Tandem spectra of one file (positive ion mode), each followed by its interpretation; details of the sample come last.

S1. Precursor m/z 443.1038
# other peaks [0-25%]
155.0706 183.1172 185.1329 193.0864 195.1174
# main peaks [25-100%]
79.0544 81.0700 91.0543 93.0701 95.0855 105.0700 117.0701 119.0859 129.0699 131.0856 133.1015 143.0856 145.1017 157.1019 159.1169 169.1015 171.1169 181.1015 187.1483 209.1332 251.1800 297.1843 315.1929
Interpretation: Fragments with one fitting formula: 171.1169 C13H15+, 169.1015 C13H13+, 159.1169 C12H15+, 155.0706 C8H11O3+, 145.1017 C11H13+, 143.0856 C11H11+, 133.1015 C10H13+, 131.0856 C10H11+, 129.0699 C10H9+, 119.0859 C9H11+, 117.0701 C9H9+, 105.0700 C8H9+, 95.0855 C7H11+, 93.0701 C7H9+, 91.0543 C7H7+, 81.0700 C6H9+, 79.0544 C6H7+. Possible markers: 91.0543 (benzyl or tropylium). Observed at 632 s.

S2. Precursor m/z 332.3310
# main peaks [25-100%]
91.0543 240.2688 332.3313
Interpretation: [M]+ of C23H42N: Benzyl-dimethyl-tetradecylammonium, CCCCCCCCCCCCCC[N+](C)(C)Cc1ccccc1, or an isomer much like it. Likely class: Benzene and substituted derivatives. Observed at 632 s.
Annotated peaks: 332.3313 C23H42N+ precursor; 240.2688 C16H34N+ (C7H8 lost); 91.0543 C7H7+
Structure candidates for C23H42N [M]+, most likely first: 0.97 Benzyl-dimethyl-tetradecylammonium, CCCCCCCCCCCCCC[N+](C)(C)Cc1ccccc1; 0.03 not listed

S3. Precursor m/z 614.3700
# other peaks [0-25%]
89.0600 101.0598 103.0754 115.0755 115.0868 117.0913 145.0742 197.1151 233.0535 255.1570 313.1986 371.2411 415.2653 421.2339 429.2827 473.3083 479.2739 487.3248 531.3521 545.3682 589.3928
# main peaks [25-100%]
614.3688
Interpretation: Fragments with one fitting formula: 117.0913 C6H13O2+, 115.0868 C5H11N2O+, 115.0755 C6H11O2+, 103.0754 C5H11O2+, 101.0598 C5H9O2+, 89.0600 C4H9O2+. Possible markers: 89.0600 (polyethylene glycol unit). Observed at 632 s.

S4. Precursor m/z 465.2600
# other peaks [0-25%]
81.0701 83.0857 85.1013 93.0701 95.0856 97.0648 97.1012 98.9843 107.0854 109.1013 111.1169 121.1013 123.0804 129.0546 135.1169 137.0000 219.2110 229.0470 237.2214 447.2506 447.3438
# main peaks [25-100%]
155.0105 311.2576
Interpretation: Ion formula probably C22H42O8P+. Observed at 633 s.
Annotated peaks: 447.2506 C22H40O7P+ (H2O lost); 311.2576 C19H35O3+ (C3H7O5P lost); 237.2214 C16H29O+; 155.0105 C3H8O5P+; 137.0000 C3H6O4P+; 135.1169 C10H15+; 121.1013 C9H13+; 111.1169 C8H15+; 98.9843 H4O4P+; 97.1012 C7H13+; 95.0856 C7H11+; 83.0857 C6H11+; 81.0701 C6H9+

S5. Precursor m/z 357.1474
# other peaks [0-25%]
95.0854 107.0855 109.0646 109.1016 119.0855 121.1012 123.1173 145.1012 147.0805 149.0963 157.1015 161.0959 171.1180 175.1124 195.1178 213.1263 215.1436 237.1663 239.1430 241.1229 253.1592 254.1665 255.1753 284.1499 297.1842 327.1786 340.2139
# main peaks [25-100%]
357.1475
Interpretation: Fragments with one fitting formula: 161.0959 C11H13O+, 157.1015 C12H13+, 149.0963 C10H13O+, 145.1012 C11H13+, 123.1173 C9H15+, 121.1012 C9H13+, 119.0855 C9H11+, 109.1016 C8H13+, 109.0646 C7H9O+, 107.0855 C8H11+, 95.0854 C7H11+. Observed at 634 s.

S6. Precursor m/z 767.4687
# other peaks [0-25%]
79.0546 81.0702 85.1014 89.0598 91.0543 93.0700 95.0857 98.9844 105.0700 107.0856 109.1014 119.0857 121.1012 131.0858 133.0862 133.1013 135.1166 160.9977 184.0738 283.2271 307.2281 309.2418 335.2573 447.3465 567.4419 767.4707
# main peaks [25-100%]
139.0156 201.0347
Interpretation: Fragments with one fitting formula: 135.1166 C10H15+, 133.0862 C6H13O3+, 121.1012 C9H13+, 107.0856 C8H11+, 105.0700 C8H9+, 95.0857 C7H11+, 93.0700 C7H9+, 91.0543 C7H7+, 89.0598 C4H9O2+, 81.0702 C6H9+, 79.0546 C6H7+. Observed at 635 s.

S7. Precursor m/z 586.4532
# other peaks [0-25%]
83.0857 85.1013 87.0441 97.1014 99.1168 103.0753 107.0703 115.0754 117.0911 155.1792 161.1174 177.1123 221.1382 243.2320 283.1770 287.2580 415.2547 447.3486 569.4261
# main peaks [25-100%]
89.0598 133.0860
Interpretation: [M+NH4]+ of C29H60O10; a weak lead is CCCCCCCCCCCOCCOCCOCCOCCOCCOCCOCCOCCOCCO or something close to it. Likely class: Organooxygen compounds. Observed at 635 s.
Annotated peaks: 569.4261 C29H61O10+ (NH3 lost); 287.2580 C17H35O3+; 243.2320 C15H31O2+; 177.1123 C8H17O4+; 133.0860 C6H13O3+; 117.0911 C6H13O2+; 89.0598 C4H9O2+; 87.0441 C4H7O2+; 85.1013 C6H13+
Structure candidates for C29H60O10 [M+NH4]+, most likely first: 0.60 CCCCCCCCCCCOCCOCCOCCOCCOCCOCCOCCOCCOCCO; 0.40 not listed

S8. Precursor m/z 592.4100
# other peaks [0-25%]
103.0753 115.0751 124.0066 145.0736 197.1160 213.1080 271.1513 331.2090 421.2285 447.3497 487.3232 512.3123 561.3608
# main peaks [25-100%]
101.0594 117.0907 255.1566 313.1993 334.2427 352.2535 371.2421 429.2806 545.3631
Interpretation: Fragments with one fitting formula: 117.0907 C6H13O2+, 115.0751 C6H11O2+, 103.0753 C5H11O2+, 101.0594 C5H9O2+. Observed at 636 s.

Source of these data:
Species: Pseudo-nitzschia subpacifica
MS platform: Q-Exactive
This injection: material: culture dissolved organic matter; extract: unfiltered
Dataset: Pseudonitzschia Metabolomes
MassIVE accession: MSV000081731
